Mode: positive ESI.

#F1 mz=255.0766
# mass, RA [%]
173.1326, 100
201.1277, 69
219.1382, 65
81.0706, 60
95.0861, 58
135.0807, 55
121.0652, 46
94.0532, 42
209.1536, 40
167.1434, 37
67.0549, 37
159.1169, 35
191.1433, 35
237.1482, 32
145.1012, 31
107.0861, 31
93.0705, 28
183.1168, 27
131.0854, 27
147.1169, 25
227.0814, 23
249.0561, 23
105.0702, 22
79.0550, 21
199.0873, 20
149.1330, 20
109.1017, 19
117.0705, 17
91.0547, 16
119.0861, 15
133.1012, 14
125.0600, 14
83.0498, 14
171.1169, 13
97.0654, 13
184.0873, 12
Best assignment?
Ion formula probably C14H11N2O3+. Another ion of the same compound would help confirm this. RT = 3.7 min

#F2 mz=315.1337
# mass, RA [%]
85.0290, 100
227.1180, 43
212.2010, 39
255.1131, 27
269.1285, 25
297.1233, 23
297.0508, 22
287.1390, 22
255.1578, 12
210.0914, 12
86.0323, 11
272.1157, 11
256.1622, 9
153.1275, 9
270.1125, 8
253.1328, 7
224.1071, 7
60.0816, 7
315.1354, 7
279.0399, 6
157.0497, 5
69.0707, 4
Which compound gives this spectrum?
Ion C17H19N2O4+, likely [M+H]+ of C17H18N2O4; structure open. Estimated probability 0.80. RT = 3.7 min.
Peak assignments: 60.0816 C3H10N+; 69.0707 C5H9+; 85.0290 C4H5O2+; 157.0497 C7H9O4+; 210.0914 C14H12NO+; 224.1071 C15H14NO+ (C2H5NO3 lost); 227.1180 C14H15N2O+ (C3H4O3 lost); 255.1131 C15H15N2O2+ (C2H4O2 lost); 269.1285 C16H17N2O2+ (CH2O2 lost); 270.1125 C16H16NO3+ (CH3NO lost); 272.1157 C15H16N2O3+•; 287.1390 C16H19N2O3+ (CO lost); 297.1233 C17H17N2O3+ (H2O lost); 315.1354 precursor
Ranked candidates for C17H18N2O4 [M+H]+: C=CC1=C(C)C(=O)NC1=Cc1[nH]c(C=O)c(CCC(=O)O)c1C, p=8%; C=CC1=C(C)C(=Cc2[nH]c(C=O)c(CCC(=O)O)c2C)NC1=O, p=4%; other, p=88%

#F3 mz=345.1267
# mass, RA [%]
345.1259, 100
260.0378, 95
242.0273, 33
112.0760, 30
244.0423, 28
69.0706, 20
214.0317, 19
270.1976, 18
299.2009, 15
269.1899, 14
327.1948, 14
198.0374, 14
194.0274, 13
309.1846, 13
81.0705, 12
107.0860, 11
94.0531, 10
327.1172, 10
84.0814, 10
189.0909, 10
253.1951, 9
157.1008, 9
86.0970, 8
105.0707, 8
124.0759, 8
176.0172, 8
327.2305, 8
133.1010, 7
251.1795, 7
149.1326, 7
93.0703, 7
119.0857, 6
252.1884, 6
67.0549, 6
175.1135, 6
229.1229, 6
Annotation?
Ion C18H21N2O3S+, likely [M+H]+ of C18H20N2O3S; structure open. Estimated probability 0.76. RT = 3.7 min.
Peak assignments: 67.0549 C5H7+; 69.0706 C5H9+; 81.0705 C6H9+; 84.0814 C5H10N+; 86.0970 C5H12N+; 93.0703 C7H9+; 94.0531 C5H6N2+•; 105.0707 C8H9+; 107.0860 C8H11+; 112.0760 C6H10NO+; 119.0857 C9H11+; 124.0759 C7H10NO+; 133.1010 C10H13+; 149.1326 C11H17+; 157.1008 C12H13+; 176.0172 C9H6NOS+; 189.0909 C12H13O2+; 194.0274 C9H8NO2S+; 198.0374 C12H8NS+; 214.0317 C12H8NOS+; 229.1229 C15H17O2+; 242.0273 C13H8NO2S+; 244.0423 C13H10NO2S+; 260.0378 C13H10NO3S+ (C5H11N lost); 327.1172 C18H19N2O2S+ (H2O lost); 345.1259 precursor

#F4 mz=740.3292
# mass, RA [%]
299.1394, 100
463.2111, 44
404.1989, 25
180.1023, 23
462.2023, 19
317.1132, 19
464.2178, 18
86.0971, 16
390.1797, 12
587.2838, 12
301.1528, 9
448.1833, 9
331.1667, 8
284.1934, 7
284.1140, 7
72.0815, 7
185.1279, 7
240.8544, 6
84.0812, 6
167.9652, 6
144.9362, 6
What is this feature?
By mass alone: 86.0971 C5H12N+, 84.0812 C5H10N+, 72.0815 C4H10N+. RT = 3.7 min

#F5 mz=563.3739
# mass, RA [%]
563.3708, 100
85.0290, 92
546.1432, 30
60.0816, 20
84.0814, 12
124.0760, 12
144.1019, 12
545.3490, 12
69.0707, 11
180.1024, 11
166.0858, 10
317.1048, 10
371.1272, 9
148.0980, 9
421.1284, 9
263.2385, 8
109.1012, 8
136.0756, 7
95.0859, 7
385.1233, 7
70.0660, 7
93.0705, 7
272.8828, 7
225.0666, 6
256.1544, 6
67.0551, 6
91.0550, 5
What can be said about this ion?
By mass alone: 144.1019 C7H14NO2+, 124.0760 C7H10NO+, 109.1012 C8H13+, 95.0859 C7H11+, 93.0705 C7H9+, 91.0550 C7H7+, 85.0290 C4H5O2+, 84.0814 C5H10N+, 69.0707 C5H9+. RT = 3.7 min

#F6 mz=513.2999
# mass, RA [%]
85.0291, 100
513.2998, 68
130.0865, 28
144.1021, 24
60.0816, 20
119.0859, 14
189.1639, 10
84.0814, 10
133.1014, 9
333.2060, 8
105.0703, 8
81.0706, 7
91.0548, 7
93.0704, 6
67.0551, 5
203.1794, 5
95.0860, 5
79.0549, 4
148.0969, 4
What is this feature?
By mass alone: 144.1021 C7H14NO2+, 133.1014 C10H13+, 130.0865 C6H12NO2+, 119.0859 C9H11+, 105.0703 C8H9+, 93.0704 C7H9+, 91.0548 C7H7+, 85.0291 C4H5O2+, 84.0814 C5H10N+, 81.0706 C6H9+. Ranked ion formulas (unconfirmed): C26H45N2O6S+ 0.27. RT = 3.8 min

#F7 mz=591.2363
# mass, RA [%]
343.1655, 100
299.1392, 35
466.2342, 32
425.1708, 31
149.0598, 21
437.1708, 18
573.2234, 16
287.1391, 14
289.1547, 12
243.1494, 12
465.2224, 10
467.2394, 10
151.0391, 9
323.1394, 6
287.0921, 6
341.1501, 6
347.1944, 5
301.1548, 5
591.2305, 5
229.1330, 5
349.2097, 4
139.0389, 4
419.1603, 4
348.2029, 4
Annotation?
Ranked ion formulas (unconfirmed): C29H39N2O9S+ 0.28. RT = 3.8 min

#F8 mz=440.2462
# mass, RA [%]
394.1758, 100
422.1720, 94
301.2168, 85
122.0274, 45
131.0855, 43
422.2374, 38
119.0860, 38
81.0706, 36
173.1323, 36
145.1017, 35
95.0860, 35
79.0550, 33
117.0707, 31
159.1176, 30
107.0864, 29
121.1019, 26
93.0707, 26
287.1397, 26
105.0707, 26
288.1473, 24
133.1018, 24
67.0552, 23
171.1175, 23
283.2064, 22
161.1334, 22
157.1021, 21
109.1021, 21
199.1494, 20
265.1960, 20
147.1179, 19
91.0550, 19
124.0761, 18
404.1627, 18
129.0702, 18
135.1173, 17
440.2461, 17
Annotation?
Ion formula probably C23H38NO5S+. Estimated probability 0.84. RT = 3.8 min.
Peak assignments: 67.0552 C5H7+; 79.0550 C6H7+; 81.0706 C6H9+; 91.0550 C7H7+; 93.0707 C7H9+; 95.0860 C7H11+; 105.0707 C8H9+; 107.0864 C8H11+; 109.1021 C8H13+; 117.0707 C9H9+; 119.0860 C9H11+; 121.1019 C9H13+; 122.0274 C3H8NO2S+; 124.0761 C7H10NO+; 129.0702 C10H9+; 131.0855 C10H11+; 133.1018 C10H13+; 135.1173 C10H15+; 145.1017 C11H13+; 147.1179 C11H15+; 157.1021 C12H13+; 159.1176 C12H15+; 161.1334 C12H17+; 171.1175 C13H15+; 173.1323 C13H17+; 199.1494 C15H19+; 265.1960 C20H25+; 283.2064 C20H27O+; 301.2168 C20H29O2+; 422.2374 C23H36NO4S+ (H2O lost); 440.2461 precursor
Ranked candidates for C23H37NO5S [M+H]+: LTE4, CCCCCC=CCC=CC=CC=CC(SCC(N)C(=O)O)C(O)CCCC(=O)O, p=7%; 14,15-LTE4 (LMFA03020033), CCCCCC(O)C(C=CC=CC=CCC=CCCCC(=O)O)SCC(N)C(=O)O, p=3%; other, p=90%

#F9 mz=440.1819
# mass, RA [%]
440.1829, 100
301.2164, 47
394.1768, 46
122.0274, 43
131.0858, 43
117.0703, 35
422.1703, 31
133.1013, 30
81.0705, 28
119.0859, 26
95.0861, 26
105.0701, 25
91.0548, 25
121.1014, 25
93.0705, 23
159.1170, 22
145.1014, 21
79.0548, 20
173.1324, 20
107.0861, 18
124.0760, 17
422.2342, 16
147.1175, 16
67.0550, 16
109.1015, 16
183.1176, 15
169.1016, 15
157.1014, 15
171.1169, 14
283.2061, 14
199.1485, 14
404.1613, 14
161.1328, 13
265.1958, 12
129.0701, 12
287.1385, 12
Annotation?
Neutral losses: 2 H2O to 404.1613, CH2O2 to 394.1768. By mass alone: 173.1324 C13H17+, 171.1169 C13H15+, 169.1016 C13H13+, 161.1328 C12H17+, 159.1170 C12H15+, 157.1014 C12H13+, 147.1175 C11H15+, 145.1014 C11H13+, 133.1013 C10H13+, 131.0858 C10H11+, 129.0701 C10H9+, 124.0760 C7H10NO+, 121.1014 C9H13+, 119.0859 C9H11+, 117.0703 C9H9+, 109.1015 C8H13+, 107.0861 C8H11+, 105.0701 C8H9+, 95.0861 C7H11+, 93.0705 C7H9+, 91.0548 C7H7+, 81.0705 C6H9+, 79.0548 C6H7+, 67.0550 C5H7+. RT = 3.8 min

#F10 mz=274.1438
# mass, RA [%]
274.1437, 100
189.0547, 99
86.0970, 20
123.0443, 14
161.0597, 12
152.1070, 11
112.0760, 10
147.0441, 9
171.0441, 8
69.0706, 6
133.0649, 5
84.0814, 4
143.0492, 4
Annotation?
Tentatively O=C(C=CC=Cc1ccc(O)c(O)c1)N1CCCCC1 (C16H19NO3, [M+H]+). Likely class: Piperidines. Estimated probability 0.66. RT = 3.8 min.
Peak assignments: 69.0706 C5H9+; 84.0814 C5H10N+; 86.0970 C5H12N+; 112.0760 C6H10NO+; 123.0443 C7H7O2+; 133.0649 C9H9O+; 143.0492 C10H7O+; 147.0441 C9H7O2+; 152.1070 C9H14NO+; 161.0597 C10H9O2+; 171.0441 C11H7O2+; 189.0547 C11H9O3+ (C5H11N lost); 274.1437 precursor
Ranked candidates for C16H19NO3 [M+H]+: O=C(C=CC=Cc1ccc(O)c(O)c1)N1CCCCC1, p=66%; other, p=34%

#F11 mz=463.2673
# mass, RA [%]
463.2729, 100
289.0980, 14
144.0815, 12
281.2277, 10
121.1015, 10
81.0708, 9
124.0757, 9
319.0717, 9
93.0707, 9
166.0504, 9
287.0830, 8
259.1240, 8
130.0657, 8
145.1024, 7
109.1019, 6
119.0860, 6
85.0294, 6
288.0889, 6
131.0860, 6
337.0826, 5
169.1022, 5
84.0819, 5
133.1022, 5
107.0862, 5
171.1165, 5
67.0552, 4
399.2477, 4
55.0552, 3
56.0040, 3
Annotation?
By mass alone: 169.1022 C13H13+, 144.0815 C10H10N+, 131.0860 C10H11+, 130.0657 C9H8N+, 124.0757 C7H10NO+, 121.1015 C9H13+, 119.0860 C9H11+, 109.1019 C8H13+, 107.0862 C8H11+, 93.0707 C7H9+. RT = 3.9 min

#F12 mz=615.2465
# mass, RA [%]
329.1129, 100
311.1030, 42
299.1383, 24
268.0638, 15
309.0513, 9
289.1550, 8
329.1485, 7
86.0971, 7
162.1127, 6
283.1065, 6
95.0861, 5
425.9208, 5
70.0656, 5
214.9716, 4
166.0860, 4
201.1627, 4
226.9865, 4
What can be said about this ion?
By mass alone: 162.1127 C7H16NO3+, 95.0861 C7H11+, 86.0971 C5H12N+. RT = 3.9 min

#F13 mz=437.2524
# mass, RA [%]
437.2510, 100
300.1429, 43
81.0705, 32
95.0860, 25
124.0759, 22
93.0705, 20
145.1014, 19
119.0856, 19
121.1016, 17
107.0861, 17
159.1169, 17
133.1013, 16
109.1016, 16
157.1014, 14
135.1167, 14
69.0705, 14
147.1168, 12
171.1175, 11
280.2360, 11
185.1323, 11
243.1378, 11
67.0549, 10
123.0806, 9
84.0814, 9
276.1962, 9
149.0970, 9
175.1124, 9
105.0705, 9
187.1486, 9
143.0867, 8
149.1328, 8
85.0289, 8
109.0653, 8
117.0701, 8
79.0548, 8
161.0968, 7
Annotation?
By mass alone: 171.1175 C13H15+, 159.1169 C12H15+, 157.1014 C12H13+, 149.1328 C11H17+, 149.0970 C10H13O+, 147.1168 C11H15+, 145.1014 C11H13+, 135.1167 C10H15+, 133.1013 C10H13+, 124.0759 C7H10NO+, 123.0806 C8H11O+, 121.1016 C9H13+, 119.0856 C9H11+, 117.0701 C9H9+, 109.1016 C8H13+, 109.0653 C7H9O+, 107.0861 C8H11+, 105.0705 C8H9+, 95.0860 C7H11+, 93.0705 C7H9+, 85.0289 C4H5O2+, 84.0814 C5H10N+, 81.0705 C6H9+, 79.0548 C6H7+, 69.0705 C5H9+, 67.0549 C5H7+. RT = 3.9 min

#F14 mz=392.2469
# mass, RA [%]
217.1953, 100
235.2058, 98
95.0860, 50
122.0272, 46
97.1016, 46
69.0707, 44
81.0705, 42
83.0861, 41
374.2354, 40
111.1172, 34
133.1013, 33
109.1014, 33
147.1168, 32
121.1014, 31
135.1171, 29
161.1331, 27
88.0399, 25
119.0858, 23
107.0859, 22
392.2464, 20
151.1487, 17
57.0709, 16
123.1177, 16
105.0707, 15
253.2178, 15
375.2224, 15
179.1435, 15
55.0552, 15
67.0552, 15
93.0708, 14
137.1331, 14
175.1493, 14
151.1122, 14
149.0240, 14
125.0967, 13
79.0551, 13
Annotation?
Ranked ion formulas (unconfirmed): C19H38NO5S+ 0.86; C22H35ClN3O+ 0.12. Top candidate: [M+H]+ of C19H37NO5S. If C19H38NO5S+: assigned ions: 375.2224 C19H35O5S+, 374.2354 C19H36NO4S+, 253.2178 C16H29O2+, 235.2058 C16H27O+, 217.1953 C16H25+, 179.1435 C12H19O+, 175.1493 C13H19+, 161.1331 C12H17+, 151.1487 C11H19+, 151.1122 C10H15O+, 149.0240 C8H5O3+, 147.1168 C11H15+, 137.1331 C10H17+, 135.1171 C10H15+, 133.1013 C10H13+, 125.0967 C8H13O+, 123.1177 C9H15+, 122.0272 C3H8NO2S+, 121.1014 C9H13+, 119.0858 C9H11+, 111.1172 C8H15+, 109.1014 C8H13+, 107.0859 C8H11+, 105.0707 C8H9+, 97.1016 C7H13+, 95.0860 C7H11+, 93.0708 C7H9+, 88.0399 C3H6NO2+, 83.0861 C6H11+, 81.0705 C6H9+, 79.0551 C6H7+, 69.0707 C5H9+, 67.0552 C5H7+, 57.0709 C4H9+, 55.0552 C4H7+. RT = 3.9 min

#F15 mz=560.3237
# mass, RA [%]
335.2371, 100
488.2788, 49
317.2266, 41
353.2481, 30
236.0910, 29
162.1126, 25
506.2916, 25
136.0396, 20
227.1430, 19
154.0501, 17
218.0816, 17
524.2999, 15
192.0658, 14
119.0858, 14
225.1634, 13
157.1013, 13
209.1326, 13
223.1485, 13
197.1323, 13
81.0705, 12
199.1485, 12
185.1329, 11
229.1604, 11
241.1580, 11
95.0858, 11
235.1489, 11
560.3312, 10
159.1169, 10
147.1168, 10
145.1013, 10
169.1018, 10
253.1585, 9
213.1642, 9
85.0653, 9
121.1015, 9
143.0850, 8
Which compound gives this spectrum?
Neutral losses: 3 H2O to 506.2916. By mass alone: 169.1018 C13H13+, 162.1126 C7H16NO3+, 159.1169 C12H15+, 157.1013 C12H13+, 154.0501 C7H8NO3+, 147.1168 C11H15+, 145.1013 C11H13+, 121.1015 C9H13+, 119.0858 C9H11+, 95.0858 C7H11+, 85.0653 C5H9O+, 81.0705 C6H9+. Ranked ion formulas (unconfirmed): C31H46NO8+ 0.16. RT = 3.9 min

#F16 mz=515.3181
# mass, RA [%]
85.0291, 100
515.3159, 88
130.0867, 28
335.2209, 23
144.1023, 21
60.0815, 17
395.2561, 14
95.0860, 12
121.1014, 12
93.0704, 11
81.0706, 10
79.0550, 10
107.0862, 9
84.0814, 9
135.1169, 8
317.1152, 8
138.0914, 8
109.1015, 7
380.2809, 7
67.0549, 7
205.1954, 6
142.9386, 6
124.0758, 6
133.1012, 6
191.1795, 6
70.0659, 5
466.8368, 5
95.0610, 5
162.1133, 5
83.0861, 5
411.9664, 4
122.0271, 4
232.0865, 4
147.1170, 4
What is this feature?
By mass alone: 144.1023 C7H14NO2+, 138.0914 C8H12NO+, 135.1169 C10H15+, 133.1012 C10H13+, 130.0867 C6H12NO2+, 124.0758 C7H10NO+, 121.1014 C9H13+, 109.1015 C8H13+, 107.0862 C8H11+, 95.0860 C7H11+, 93.0704 C7H9+, 85.0291 C4H5O2+, 84.0814 C5H10N+, 81.0706 C6H9+, 79.0550 C6H7+, 70.0659 C4H8N+, 67.0549 C5H7+, 60.0815 C3H10N+. RT = 3.9 min

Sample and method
Sample origin: Homo sapiens
Mass spectrometer: Q Exactive
Time: visit T3
Treatment: anti-inflammatory diet
Method: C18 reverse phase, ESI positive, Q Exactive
Clinical group: rheumatoid arthritis
Extract: methanol-water (1:1)
Material: feces
Study: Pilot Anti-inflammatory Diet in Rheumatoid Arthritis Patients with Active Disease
Tags: rheumatoid arthritis, diet
Accession: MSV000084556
